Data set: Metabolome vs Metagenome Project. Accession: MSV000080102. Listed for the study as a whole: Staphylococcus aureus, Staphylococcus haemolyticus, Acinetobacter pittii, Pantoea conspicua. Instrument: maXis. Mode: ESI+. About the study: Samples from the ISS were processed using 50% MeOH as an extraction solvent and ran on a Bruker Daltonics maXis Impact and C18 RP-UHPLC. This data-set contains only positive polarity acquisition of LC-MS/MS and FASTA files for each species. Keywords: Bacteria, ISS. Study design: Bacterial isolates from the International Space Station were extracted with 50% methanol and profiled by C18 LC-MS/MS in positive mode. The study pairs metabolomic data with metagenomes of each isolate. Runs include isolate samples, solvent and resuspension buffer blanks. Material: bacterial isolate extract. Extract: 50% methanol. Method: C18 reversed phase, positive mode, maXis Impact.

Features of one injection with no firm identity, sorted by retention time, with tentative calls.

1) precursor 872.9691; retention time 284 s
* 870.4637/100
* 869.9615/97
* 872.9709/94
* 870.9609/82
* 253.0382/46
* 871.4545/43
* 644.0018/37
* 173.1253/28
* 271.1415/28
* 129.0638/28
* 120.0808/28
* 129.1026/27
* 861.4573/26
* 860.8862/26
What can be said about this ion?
Fragments with one fitting formula: 129.1026 C6H13N2O+, 120.0808 C8H10N+.

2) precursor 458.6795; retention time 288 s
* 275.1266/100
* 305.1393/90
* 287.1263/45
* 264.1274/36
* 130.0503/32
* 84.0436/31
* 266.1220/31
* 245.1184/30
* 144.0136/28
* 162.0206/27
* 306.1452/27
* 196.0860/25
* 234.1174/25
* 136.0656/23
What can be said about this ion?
Fragments with one fitting formula: 130.0503 C5H8NO3+, 84.0436 C4H6NO+.

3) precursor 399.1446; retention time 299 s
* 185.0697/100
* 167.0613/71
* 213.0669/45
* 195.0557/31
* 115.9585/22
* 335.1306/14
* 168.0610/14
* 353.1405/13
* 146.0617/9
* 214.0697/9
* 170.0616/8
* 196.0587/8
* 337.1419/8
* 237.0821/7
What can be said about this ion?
Unassigned.

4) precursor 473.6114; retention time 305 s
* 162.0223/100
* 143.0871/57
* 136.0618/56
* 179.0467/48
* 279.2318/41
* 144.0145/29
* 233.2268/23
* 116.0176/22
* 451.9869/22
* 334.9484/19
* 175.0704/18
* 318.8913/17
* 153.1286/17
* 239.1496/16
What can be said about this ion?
Not annotated.

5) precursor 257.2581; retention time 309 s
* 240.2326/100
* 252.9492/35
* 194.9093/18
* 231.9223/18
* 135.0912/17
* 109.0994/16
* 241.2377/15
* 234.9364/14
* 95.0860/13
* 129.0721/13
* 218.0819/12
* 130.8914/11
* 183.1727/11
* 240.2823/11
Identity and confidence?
Tentative composition C15H33N2O+. Much of the strong signal is not assigned to this ion.

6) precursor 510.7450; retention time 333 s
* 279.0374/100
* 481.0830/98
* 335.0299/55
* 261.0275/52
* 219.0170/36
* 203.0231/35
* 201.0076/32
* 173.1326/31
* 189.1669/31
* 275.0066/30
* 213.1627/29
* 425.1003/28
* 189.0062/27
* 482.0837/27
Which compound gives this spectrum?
Fragments with one fitting formula: 173.1326 C13H17+.

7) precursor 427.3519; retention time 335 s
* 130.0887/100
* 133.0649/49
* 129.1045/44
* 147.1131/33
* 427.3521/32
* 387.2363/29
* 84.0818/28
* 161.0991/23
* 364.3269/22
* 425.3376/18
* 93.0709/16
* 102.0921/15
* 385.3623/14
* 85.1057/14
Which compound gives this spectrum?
Likely formula C24H46N2O4 ([M+H]+, ion C24H47N2O4+). Much of the strong signal is not assigned to this ion.

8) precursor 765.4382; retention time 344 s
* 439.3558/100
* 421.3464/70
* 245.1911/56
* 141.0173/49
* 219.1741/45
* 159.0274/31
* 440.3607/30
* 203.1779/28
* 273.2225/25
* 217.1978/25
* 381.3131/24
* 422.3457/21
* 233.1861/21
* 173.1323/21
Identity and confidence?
Likely formula C41H64O13 ([M+H]+, ion C41H65O13+). Estimated probability 0.75.
Peak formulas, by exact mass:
  141.0173 C6H5O4+
  173.1323 C13H17+
  203.1779 C15H23+
  219.1741 C15H23O+
  245.1911 C17H25O+
  273.2225 C19H29O+
  381.3131 C27H41O+
  421.3464 C30H45O+
  439.3558 C30H47O2+

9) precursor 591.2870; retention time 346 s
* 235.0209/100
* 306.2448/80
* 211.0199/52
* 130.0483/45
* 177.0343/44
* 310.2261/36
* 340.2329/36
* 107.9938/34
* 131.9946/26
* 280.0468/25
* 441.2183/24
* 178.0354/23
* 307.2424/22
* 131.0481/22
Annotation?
No annotation.

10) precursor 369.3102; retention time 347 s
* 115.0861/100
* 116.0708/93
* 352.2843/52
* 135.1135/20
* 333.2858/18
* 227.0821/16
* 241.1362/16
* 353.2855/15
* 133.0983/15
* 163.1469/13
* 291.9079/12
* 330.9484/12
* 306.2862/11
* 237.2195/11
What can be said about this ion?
Probably FA 16:1 amide of ornithine, C21H40N2O3, as [M+H]+. Estimated probability 0.75.
Peak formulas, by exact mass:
  115.0861 C5H11N2O+
  116.0708 C5H10NO2+
  135.1135 C5H15N2O2+
  163.1469 C12H19+
  237.2195 C16H29O+
  352.2843 C21H38NO3+

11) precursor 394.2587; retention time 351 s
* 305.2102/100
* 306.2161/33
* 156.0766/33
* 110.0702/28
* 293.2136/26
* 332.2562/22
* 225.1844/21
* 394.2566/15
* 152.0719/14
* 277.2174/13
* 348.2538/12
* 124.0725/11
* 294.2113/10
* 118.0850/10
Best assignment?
Tentative composition C22H36NO5+. Estimated probability 0.83.
Peak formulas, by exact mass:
  225.1844 C14H25O2+
  277.2174 C18H29O2+
  293.2136 C21H27N+•
  305.2102 C19H29O3+
  332.2562 C21H34NO2+
  348.2538 C21H34NO3+
  394.2566 C22H36NO5+ precursor

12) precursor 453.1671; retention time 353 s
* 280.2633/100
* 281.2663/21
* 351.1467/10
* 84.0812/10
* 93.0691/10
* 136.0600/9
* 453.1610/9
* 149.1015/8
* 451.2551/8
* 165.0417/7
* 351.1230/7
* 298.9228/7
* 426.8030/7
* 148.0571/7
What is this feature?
Fragments with one fitting formula: 93.0691 C7H9+, 84.0812 C5H10N+.

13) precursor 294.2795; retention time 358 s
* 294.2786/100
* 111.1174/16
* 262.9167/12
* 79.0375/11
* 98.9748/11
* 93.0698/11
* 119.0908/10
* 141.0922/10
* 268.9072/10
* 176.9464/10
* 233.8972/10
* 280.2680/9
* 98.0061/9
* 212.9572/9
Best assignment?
Tentative composition C19H36NO+.

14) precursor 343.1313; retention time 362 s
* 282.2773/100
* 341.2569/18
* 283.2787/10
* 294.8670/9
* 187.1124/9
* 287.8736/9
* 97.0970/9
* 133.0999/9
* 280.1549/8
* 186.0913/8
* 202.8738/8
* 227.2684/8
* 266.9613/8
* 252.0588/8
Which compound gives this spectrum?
No annotation.

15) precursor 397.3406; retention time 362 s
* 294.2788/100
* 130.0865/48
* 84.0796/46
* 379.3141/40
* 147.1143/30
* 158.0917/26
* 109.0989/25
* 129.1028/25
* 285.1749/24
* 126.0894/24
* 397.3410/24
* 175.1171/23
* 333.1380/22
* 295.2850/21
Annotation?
The ion is C23H45N2O3+. A better scan would help confirm this. Much of the strong signal is not assigned to this ion.

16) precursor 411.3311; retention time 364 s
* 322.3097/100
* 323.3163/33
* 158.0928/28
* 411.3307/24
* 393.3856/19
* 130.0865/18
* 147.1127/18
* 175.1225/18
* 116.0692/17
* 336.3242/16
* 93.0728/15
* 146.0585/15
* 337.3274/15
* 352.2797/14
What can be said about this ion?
Tentative composition C22H43N4O3+. A better scan would help confirm this.

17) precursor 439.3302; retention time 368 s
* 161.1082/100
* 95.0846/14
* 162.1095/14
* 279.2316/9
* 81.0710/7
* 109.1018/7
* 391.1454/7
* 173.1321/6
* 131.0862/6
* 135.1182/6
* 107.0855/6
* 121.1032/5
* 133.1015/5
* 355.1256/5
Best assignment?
Fragments with one fitting formula: 173.1321 C13H17+, 131.0862 C10H11+, 109.1018 C8H13+, 107.0855 C8H11+, 95.0846 C7H11+.

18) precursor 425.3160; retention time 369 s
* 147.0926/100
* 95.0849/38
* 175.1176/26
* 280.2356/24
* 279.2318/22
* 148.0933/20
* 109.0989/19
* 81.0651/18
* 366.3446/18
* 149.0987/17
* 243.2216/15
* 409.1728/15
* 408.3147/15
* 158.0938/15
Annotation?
Fragments with one fitting formula: 95.0849 C7H11+.

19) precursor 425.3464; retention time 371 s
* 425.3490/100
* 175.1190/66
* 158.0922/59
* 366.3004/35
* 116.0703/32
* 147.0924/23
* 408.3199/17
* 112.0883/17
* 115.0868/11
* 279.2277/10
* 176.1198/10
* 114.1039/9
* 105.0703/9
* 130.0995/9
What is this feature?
A weak lead: FA 17:1 amide of arginine, C23H44N4O3, [M+H]+. A better scan would help confirm this. Estimated probability 0.57.
Peak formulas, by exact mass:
  105.0703 C8H9+
  115.0868 C5H11N2O+
  116.0703 C5H10NO2+
  147.0924 C9H11N2+
  158.0922 C6H12N3O2+
  175.1190 C6H15N4O2+
  366.3004 C22H40NO3+
  408.3199 C23H42N3O3+
  425.3490 C23H45N4O3+ precursor

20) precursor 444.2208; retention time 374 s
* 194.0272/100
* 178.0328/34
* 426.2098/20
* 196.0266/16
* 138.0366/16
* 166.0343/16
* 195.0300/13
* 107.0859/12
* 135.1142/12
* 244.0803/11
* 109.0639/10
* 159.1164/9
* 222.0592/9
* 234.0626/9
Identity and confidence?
Neutral losses: H2O to 426.2098. Fragments with one fitting formula: 159.1164 C12H15+, 107.0859 C8H11+.

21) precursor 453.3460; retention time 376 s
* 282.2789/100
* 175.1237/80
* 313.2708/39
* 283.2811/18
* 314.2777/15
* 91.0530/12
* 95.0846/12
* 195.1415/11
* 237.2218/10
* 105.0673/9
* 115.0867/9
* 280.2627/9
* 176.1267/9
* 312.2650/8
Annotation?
Fragments with one fitting formula: 115.0867 C5H11N2O+, 95.0846 C7H11+.

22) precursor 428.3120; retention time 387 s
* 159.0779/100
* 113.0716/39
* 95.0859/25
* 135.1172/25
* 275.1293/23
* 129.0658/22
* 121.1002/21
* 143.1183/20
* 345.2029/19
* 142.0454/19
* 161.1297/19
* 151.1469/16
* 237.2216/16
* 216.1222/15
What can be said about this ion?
Tentative composition C22H42N3O5+.

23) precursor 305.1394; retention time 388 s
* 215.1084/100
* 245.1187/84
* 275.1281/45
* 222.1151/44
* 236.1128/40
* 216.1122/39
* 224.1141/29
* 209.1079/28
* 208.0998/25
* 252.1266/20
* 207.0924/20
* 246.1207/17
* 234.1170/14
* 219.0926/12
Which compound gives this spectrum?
Neutral losses: CH2O to 275.1281, C2H4O2 to 245.1187.

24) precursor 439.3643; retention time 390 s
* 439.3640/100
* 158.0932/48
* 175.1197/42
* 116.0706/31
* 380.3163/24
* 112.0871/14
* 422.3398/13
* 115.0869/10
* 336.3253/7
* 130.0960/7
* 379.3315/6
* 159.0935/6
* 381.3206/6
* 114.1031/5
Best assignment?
A weak lead: FA 18:1 amide of arginine, C24H46N4O3, [M+H]+. Estimated probability 0.50.
Peak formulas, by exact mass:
  112.0871 C5H10N3+
  114.1031 C5H12N3+
  115.0869 C5H11N2O+
  116.0706 C5H10NO2+
  336.3253 C22H42NO+
  379.3315 C23H43N2O2+
  380.3163 C23H42NO3+
  439.3640 C24H47N4O3+ precursor

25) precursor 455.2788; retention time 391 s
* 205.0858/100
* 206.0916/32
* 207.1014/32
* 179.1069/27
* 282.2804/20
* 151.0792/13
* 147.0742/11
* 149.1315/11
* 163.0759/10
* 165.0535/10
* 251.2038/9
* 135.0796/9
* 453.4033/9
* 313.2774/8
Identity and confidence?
Tentative composition C28H39O5+. Estimated probability 0.89.
Peak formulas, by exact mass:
  135.0796 C9H11O+
  149.1315 C11H17+
  163.0759 C10H11O2+
  165.0535 C9H9O3+
  179.1069 C11H15O2+
  205.0858 C12H13O3+
  207.1014 C12H15O3+

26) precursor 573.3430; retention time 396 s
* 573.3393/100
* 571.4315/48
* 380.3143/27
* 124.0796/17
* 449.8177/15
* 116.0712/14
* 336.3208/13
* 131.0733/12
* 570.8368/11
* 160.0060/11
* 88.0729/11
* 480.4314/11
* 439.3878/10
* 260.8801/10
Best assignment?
Fragments with one fitting formula: 116.0712 C5H10NO2+.

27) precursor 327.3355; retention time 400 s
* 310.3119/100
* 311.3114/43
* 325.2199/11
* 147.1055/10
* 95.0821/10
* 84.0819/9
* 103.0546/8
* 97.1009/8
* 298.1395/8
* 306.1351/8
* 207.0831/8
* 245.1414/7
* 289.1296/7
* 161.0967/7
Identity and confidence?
Tentative composition C20H43N2O+.

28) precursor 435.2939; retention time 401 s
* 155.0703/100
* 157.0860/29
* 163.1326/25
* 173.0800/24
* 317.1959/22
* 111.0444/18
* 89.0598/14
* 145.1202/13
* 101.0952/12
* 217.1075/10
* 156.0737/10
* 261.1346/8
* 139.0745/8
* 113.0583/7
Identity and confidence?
[M+H]+ of C22H42O8, probably Bis[2-(2-butoxyethoxy)ethyl] hexandioate, CCCCOCCOCCOC(=O)CCCCC(=O)OCCOCCOCCCC. Estimated probability 0.71.
Peak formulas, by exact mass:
  89.0598 C4H9O2+
  101.0952 C6H13O+
  111.0444 C6H7O2+
  139.0745 C8H11O2+
  155.0703 C8H11O3+
  157.0860 C8H13O3+
  163.1326 C8H19O3+
  173.0800 C8H13O4+
  217.1075 C10H17O5+
  317.1959 C16H29O6+
Possible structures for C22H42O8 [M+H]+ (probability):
  Bis[2-(2-butoxyethoxy)ethyl] hexandioate, CCCCOCCOCCOC(=O)CCCCC(=O)OCCOCCOCCCC, p=0.71
  bis[2-[2-(2-methylpropoxy)ethoxy]ethyl] hexanedioate, CC(C)COCCOCCOC(=O)CCCCC(=O)OCCOCCOCC(C)C, p=0.05
  other, p=0.24

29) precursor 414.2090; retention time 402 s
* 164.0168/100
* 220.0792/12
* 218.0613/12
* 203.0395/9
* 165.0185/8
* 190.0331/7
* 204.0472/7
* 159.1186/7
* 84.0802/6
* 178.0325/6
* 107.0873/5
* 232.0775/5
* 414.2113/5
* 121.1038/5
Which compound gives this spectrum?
Tentative composition C24H32NO3S+. Estimated probability 0.58.
Peak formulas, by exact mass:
  84.0802 C5H10N+
  164.0168 C8H6NOS+
  178.0325 C9H8NOS+
  204.0472 C11H10NOS+
  220.0792 C12H14NOS+
  232.0775 C13H14NOS+
  414.2113 C24H32NO3S+ precursor
